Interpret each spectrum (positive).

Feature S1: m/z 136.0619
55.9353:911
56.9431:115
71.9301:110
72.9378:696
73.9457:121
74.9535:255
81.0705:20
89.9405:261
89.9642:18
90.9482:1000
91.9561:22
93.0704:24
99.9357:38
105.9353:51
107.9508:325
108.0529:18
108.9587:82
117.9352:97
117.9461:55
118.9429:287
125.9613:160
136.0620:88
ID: Tentative composition C5H6N5+. Some main peaks are unassigned, so the spectrum may be mixed. Observed at 4.3 min.

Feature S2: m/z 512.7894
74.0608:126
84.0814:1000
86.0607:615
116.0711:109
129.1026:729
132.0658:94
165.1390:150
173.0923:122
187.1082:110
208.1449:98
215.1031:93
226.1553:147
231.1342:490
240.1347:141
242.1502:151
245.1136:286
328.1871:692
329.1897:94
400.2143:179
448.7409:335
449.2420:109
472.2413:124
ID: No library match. No confident formula. By mass alone: 173.0923 C7H13N2O3+, 165.1390 C10H17N2+, 132.0658 C5H10NO3+, 116.0711 C5H10NO2+, 86.0607 C4H8NO+, 84.0814 C5H10N+, 74.0608 C3H8NO+. Often a marker: 84.0814 (lysine or pipecolate immonium); isomers are possible. Observed at 6.6 min.

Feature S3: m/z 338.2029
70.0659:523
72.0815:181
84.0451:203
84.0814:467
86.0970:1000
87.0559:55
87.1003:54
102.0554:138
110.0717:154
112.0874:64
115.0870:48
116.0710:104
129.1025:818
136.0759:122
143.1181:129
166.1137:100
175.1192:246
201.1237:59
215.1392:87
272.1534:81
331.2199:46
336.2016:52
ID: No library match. No confident formula. By mass alone: 116.0710 C5H10NO2+, 112.0874 C5H10N3+, 110.0717 C5H8N3+, 102.0554 C4H8NO2+, 87.0559 C3H7N2O+, 86.0970 C5H12N+, 84.0814 C5H10N+, 84.0451 C4H6NO+, 72.0815 C4H10N+, 70.0659 C4H8N+. Often a marker: 110.0717 (histidine immonium), 86.0970 (leucine or isoleucine immonium), 84.0814 (lysine or pipecolate immonium); isomers are possible. Observed at 6.7 min.

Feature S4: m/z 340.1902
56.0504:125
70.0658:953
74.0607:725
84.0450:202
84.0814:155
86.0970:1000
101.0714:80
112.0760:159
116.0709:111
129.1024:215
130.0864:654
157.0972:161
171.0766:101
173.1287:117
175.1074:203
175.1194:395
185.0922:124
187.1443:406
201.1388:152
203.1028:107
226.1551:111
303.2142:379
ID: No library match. No confident formula. By mass alone: 116.0709 C5H10NO2+, 101.0714 C4H9N2O+, 86.0970 C5H12N+, 84.0814 C5H10N+, 84.0450 C4H6NO+, 74.0607 C3H8NO+, 70.0658 C4H8N+, 56.0504 C3H6N+. Often a marker: 86.0970 (leucine or isoleucine immonium), 84.0814 (lysine or pipecolate immonium), 84.0450 (glutamate or glutamine fragment); isomers are possible. Observed at 6.7 min.

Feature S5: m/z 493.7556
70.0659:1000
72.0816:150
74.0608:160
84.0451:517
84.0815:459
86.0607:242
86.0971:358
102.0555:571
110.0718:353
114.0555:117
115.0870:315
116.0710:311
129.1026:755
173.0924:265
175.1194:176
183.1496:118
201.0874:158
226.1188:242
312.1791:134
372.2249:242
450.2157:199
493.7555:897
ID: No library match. No confident formula. By mass alone: 173.0924 C7H13N2O3+, 116.0710 C5H10NO2+, 115.0870 C5H11N2O+, 114.0555 C5H8NO2+, 110.0718 C5H8N3+, 102.0555 C4H8NO2+, 86.0971 C5H12N+, 86.0607 C4H8NO+, 84.0815 C5H10N+, 84.0451 C4H6NO+, 74.0608 C3H8NO+, 72.0816 C4H10N+, 70.0659 C4H8N+. Often a marker: 110.0718 (histidine immonium), 86.0971 (leucine or isoleucine immonium), 84.0815 (lysine or pipecolate immonium); isomers are possible. Observed at 6.7 min.

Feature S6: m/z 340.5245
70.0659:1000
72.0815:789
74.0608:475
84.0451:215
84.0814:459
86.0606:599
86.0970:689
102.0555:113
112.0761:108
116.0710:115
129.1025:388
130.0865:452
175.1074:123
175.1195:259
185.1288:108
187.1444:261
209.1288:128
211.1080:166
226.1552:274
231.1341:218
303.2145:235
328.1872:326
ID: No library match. No confident formula. By mass alone: 116.0710 C5H10NO2+, 102.0555 C4H8NO2+, 86.0970 C5H12N+, 86.0606 C4H8NO+, 84.0814 C5H10N+, 84.0451 C4H6NO+, 74.0608 C3H8NO+, 72.0815 C4H10N+, 70.0659 C4H8N+. Often a marker: 86.0970 (leucine or isoleucine immonium), 84.0814 (lysine or pipecolate immonium), 84.0451 (glutamate or glutamine fragment); isomers are possible. Observed at 6.8 min.

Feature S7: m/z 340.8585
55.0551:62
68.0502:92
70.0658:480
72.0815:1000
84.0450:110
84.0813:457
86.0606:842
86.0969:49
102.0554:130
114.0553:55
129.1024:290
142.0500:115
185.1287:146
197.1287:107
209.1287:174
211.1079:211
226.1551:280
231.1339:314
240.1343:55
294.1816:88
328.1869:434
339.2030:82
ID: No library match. No confident formula. By mass alone: 114.0553 C5H8NO2+, 102.0554 C4H8NO2+, 86.0606 C4H8NO+, 84.0813 C5H10N+, 84.0450 C4H6NO+, 72.0815 C4H10N+, 70.0658 C4H8N+, 68.0502 C4H6N+, 55.0551 C4H7+. Often a marker: 84.0813 (lysine or pipecolate immonium), 70.0658 (proline immonium); isomers are possible. Observed at 6.8 min.

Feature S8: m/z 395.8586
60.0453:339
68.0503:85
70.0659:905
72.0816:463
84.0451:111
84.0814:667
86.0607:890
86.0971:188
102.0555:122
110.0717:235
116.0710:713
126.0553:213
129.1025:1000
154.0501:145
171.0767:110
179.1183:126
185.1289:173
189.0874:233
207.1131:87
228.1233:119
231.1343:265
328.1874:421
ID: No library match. No confident formula. By mass alone: 171.0767 C7H11N2O3+, 116.0710 C5H10NO2+, 110.0717 C5H8N3+, 102.0555 C4H8NO2+, 86.0971 C5H12N+, 86.0607 C4H8NO+, 84.0814 C5H10N+, 84.0451 C4H6NO+, 72.0816 C4H10N+, 70.0659 C4H8N+, 68.0503 C4H6N+, 60.0453 C2H6NO+. Often a marker: 110.0717 (histidine immonium), 86.0971 (leucine or isoleucine immonium), 84.0814 (lysine or pipecolate immonium); isomers are possible. Observed at 6.8 min.

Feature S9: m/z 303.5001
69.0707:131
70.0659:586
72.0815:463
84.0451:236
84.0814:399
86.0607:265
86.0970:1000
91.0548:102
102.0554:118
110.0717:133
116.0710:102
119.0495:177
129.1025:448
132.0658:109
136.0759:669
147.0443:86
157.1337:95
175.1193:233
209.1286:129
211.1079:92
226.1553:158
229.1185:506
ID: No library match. No confident formula. By mass alone: 102.0554 C4H8NO2+, 91.0548 C7H7+, 86.0970 C5H12N+, 86.0607 C4H8NO+, 84.0814 C5H10N+, 84.0451 C4H6NO+, 72.0815 C4H10N+, 70.0659 C4H8N+, 69.0707 C5H9+. Often a marker: 86.0970 (leucine or isoleucine immonium), 84.0814 (lysine or pipecolate immonium), 84.0451 (glutamate or glutamine fragment); isomers are possible. Observed at 6.8 min.

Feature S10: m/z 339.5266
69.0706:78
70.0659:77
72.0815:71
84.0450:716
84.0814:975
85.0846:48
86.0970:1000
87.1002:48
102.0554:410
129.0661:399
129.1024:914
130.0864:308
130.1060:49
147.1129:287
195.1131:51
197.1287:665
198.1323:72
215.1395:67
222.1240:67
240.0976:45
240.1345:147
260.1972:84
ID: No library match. No confident formula. By mass alone: 129.0661 C5H9N2O2+, 102.0554 C4H8NO2+, 86.0970 C5H12N+, 84.0814 C5H10N+, 84.0450 C4H6NO+, 72.0815 C4H10N+, 70.0659 C4H8N+, 69.0706 C5H9+. Often a marker: 86.0970 (leucine or isoleucine immonium), 84.0814 (lysine or pipecolate immonium), 84.0450 (glutamate or glutamine fragment); isomers are possible. Observed at 6.9 min.

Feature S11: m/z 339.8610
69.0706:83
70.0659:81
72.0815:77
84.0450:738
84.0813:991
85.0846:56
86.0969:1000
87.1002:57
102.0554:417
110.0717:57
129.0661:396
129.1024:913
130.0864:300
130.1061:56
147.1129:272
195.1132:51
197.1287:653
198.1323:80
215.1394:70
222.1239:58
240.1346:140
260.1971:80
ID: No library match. No confident formula. By mass alone: 129.0661 C5H9N2O2+, 110.0717 C5H8N3+, 102.0554 C4H8NO2+, 86.0969 C5H12N+, 84.0813 C5H10N+, 84.0450 C4H6NO+, 72.0815 C4H10N+, 70.0659 C4H8N+, 69.0706 C5H9+. Often a marker: 86.0969 (leucine or isoleucine immonium), 84.0813 (lysine or pipecolate immonium), 84.0450 (glutamate or glutamine fragment); isomers are possible. Observed at 6.9 min.

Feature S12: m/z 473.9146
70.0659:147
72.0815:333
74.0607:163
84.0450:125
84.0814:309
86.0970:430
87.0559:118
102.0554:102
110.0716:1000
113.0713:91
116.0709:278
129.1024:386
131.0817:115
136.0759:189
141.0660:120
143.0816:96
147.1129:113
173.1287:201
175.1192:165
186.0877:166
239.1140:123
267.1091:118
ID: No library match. No confident formula. By mass alone: 147.1129 C6H15N2O2+, 143.0816 C6H11N2O2+, 141.0660 C6H9N2O2+, 131.0817 C5H11N2O2+, 116.0709 C5H10NO2+, 113.0713 C5H9N2O+, 110.0716 C5H8N3+, 102.0554 C4H8NO2+, 87.0559 C3H7N2O+, 86.0970 C5H12N+, 84.0814 C5H10N+, 84.0450 C4H6NO+, 74.0607 C3H8NO+, 72.0815 C4H10N+, 70.0659 C4H8N+. Often a marker: 110.0716 (histidine immonium), 86.0970 (leucine or isoleucine immonium), 84.0814 (lysine or pipecolate immonium); isomers are possible. Observed at 7.1 min.

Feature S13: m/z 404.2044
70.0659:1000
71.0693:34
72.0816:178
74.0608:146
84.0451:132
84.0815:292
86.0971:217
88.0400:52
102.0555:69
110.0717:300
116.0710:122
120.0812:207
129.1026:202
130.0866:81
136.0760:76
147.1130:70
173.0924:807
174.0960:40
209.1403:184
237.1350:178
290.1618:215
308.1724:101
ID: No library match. No confident formula. By mass alone: 173.0924 C7H13N2O3+, 147.1130 C6H15N2O2+, 120.0812 C8H10N+, 116.0710 C5H10NO2+, 110.0717 C5H8N3+, 102.0555 C4H8NO2+, 88.0400 C3H6NO2+, 86.0971 C5H12N+, 84.0815 C5H10N+, 84.0451 C4H6NO+, 74.0608 C3H8NO+, 72.0816 C4H10N+, 70.0659 C4H8N+. Often a marker: 120.0812 (phenylalanine immonium), 110.0717 (histidine immonium), 86.0971 (leucine or isoleucine immonium); isomers are possible. Observed at 7.1 min.

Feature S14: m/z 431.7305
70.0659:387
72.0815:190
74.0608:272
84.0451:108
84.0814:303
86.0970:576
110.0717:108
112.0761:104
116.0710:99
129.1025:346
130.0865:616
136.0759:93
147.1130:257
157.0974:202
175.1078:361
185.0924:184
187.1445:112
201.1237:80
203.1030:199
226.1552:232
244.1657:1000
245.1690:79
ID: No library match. No confident formula. By mass alone: 147.1130 C6H15N2O2+, 116.0710 C5H10NO2+, 110.0717 C5H8N3+, 86.0970 C5H12N+, 84.0814 C5H10N+, 84.0451 C4H6NO+, 74.0608 C3H8NO+, 72.0815 C4H10N+, 70.0659 C4H8N+. Often a marker: 86.0970 (leucine or isoleucine immonium), 84.0814 (lysine or pipecolate immonium), 70.0659 (proline immonium); isomers are possible. Observed at 7.1 min.

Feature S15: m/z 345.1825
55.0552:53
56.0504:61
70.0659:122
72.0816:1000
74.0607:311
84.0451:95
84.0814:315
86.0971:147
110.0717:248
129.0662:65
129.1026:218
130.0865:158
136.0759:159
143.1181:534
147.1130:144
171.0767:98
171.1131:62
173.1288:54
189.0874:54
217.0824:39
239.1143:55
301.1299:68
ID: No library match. Candidate ion formulas, none certain: C19H25N2O4+, score 0.13. By mass alone: 171.0767 C7H11N2O3+, 147.1130 C6H15N2O2+, 129.0662 C5H9N2O2+, 110.0717 C5H8N3+, 86.0971 C5H12N+, 84.0814 C5H10N+, 84.0451 C4H6NO+, 74.0607 C3H8NO+, 72.0816 C4H10N+, 70.0659 C4H8N+, 56.0504 C3H6N+, 55.0552 C4H7+. Often a marker: 110.0717 (histidine immonium), 84.0814 (lysine or pipecolate immonium); isomers are possible. Observed at 7.1 min.

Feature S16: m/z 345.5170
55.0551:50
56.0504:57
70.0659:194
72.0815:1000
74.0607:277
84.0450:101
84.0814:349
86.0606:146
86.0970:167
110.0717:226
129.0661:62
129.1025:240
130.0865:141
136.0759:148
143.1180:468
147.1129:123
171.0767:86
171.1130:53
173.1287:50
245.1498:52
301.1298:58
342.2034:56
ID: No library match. No confident formula. By mass alone: 129.0661 C5H9N2O2+, 110.0717 C5H8N3+, 86.0970 C5H12N+, 86.0606 C4H8NO+, 84.0814 C5H10N+, 84.0450 C4H6NO+, 74.0607 C3H8NO+, 72.0815 C4H10N+, 70.0659 C4H8N+, 56.0504 C3H6N+, 55.0551 C4H7+. Often a marker: 110.0717 (histidine immonium), 86.0970 (leucine or isoleucine immonium), 84.0814 (lysine or pipecolate immonium); isomers are possible. Observed at 7.1 min.

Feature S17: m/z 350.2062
69.0707:42 <C5H9+>
70.0659:252 <C4H8N+>
72.0816:317 <C4H10N+>
74.0608:44 <C3H8NO+>
84.0451:112 <C4H6NO+>
84.0814:259 <C5H10N+>
86.0970:1000 <C5H12N+>
87.1003:59
88.0399:38
102.0555:131 <C4H8NO2+>
110.0718:89 <C5H8N3+>
116.0710:91 <C5H10NO2+>
120.0811:42 <C8H10N+>
129.1026:282 <C6H13N2O+>
130.0867:68 <C6H12NO2+>
136.0760:145 <C8H10NO+>
143.1182:66 <C7H15N2O+>
147.1131:83 <C6H15N2O2+>
173.0924:63 <C7H13N2O3+>
185.1653:176 <C10H21N2O+>
226.1553:47 <C11H20N3O2+>
244.1658:212 <C11H22N3O3+>
ID: Likely formula C16H29N3O4 ([M+Na]+, ion C16H29N3NaO4+). Observed at 7.1 min.

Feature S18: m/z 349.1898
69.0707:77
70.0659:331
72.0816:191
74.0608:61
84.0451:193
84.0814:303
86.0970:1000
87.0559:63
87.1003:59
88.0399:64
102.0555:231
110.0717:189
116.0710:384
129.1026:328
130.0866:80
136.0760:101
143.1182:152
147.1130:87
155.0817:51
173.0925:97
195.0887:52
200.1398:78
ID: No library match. No confident formula. By mass alone: 173.0925 C7H13N2O3+, 147.1130 C6H15N2O2+, 116.0710 C5H10NO2+, 110.0717 C5H8N3+, 102.0555 C4H8NO2+, 88.0399 C3H6NO2+, 87.0559 C3H7N2O+, 86.0970 C5H12N+, 84.0814 C5H10N+, 84.0451 C4H6NO+, 74.0608 C3H8NO+, 72.0816 C4H10N+, 70.0659 C4H8N+, 69.0707 C5H9+. Often a marker: 110.0717 (histidine immonium), 86.0970 (leucine or isoleucine immonium), 84.0814 (lysine or pipecolate immonium); isomers are possible. Observed at 7.1 min.

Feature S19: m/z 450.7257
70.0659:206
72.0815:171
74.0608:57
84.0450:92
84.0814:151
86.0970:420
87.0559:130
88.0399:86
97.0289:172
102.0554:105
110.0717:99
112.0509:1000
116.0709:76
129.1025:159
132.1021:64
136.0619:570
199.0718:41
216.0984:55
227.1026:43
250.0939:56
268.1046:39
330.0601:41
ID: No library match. No confident formula. By mass alone: 116.0709 C5H10NO2+, 112.0509 C4H6N3O+, 110.0717 C5H8N3+, 102.0554 C4H8NO2+, 97.0289 C5H5O2+, 88.0399 C3H6NO2+, 87.0559 C3H7N2O+, 86.0970 C5H12N+, 84.0814 C5H10N+, 84.0450 C4H6NO+, 74.0608 C3H8NO+, 72.0815 C4H10N+, 70.0659 C4H8N+. Often a marker: 86.0970 (leucine or isoleucine immonium), 84.0814 (lysine or pipecolate immonium), 70.0659 (proline immonium); isomers are possible. Observed at 7.1 min.

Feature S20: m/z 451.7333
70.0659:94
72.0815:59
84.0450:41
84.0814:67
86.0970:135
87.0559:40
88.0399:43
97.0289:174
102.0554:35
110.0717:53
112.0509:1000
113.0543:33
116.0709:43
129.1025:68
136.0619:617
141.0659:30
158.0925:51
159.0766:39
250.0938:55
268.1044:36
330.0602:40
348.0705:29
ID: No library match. No confident formula. By mass alone: 158.0925 C6H12N3O2+, 112.0509 C4H6N3O+, 110.0717 C5H8N3+, 97.0289 C5H5O2+, 86.0970 C5H12N+, 84.0814 C5H10N+, 72.0815 C4H10N+, 70.0659 C4H8N+. Observed at 7.2 min.

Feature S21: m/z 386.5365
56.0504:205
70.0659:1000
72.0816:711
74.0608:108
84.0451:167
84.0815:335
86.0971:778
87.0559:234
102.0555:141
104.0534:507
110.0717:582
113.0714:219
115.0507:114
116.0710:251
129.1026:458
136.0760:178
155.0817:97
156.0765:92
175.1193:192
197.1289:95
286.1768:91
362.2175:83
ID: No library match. No confident formula. By mass alone: 116.0710 C5H10NO2+, 115.0507 C4H7N2O2+, 113.0714 C5H9N2O+, 110.0717 C5H8N3+, 102.0555 C4H8NO2+, 87.0559 C3H7N2O+, 86.0971 C5H12N+, 84.0815 C5H10N+, 84.0451 C4H6NO+, 74.0608 C3H8NO+, 72.0816 C4H10N+, 70.0659 C4H8N+, 56.0504 C3H6N+. Often a marker: 110.0717 (histidine immonium), 86.0971 (leucine or isoleucine immonium), 84.0815 (lysine or pipecolate immonium); isomers are possible. Observed at 7.2 min.

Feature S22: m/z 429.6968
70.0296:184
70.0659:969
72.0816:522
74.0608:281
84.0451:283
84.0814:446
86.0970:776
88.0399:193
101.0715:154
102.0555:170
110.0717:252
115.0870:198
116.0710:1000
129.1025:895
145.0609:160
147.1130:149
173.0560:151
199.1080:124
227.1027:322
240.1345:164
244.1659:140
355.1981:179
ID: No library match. No confident formula. By mass alone: 173.0560 C6H9N2O4+, 147.1130 C6H15N2O2+, 145.0609 C5H9N2O3+, 116.0710 C5H10NO2+, 115.0870 C5H11N2O+, 110.0717 C5H8N3+, 102.0555 C4H8NO2+, 101.0715 C4H9N2O+, 88.0399 C3H6NO2+, 86.0970 C5H12N+, 84.0814 C5H10N+, 84.0451 C4H6NO+, 74.0608 C3H8NO+, 72.0816 C4H10N+, 70.0659 C4H8N+, 70.0296 C3H4NO+. Often a marker: 110.0717 (histidine immonium), 86.0970 (leucine or isoleucine immonium), 84.0814 (lysine or pipecolate immonium); isomers are possible. Observed at 7.2 min.

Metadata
Species: Mus musculus
Acquired on: Q-Exactive
Study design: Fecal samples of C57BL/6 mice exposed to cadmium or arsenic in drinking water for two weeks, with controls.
Sample metadata: medium: drinking water; method: nanoLC Q-Exactive positive DDA; strain: C57BL/6; material: feces; time: 2 weeks exposure
Study: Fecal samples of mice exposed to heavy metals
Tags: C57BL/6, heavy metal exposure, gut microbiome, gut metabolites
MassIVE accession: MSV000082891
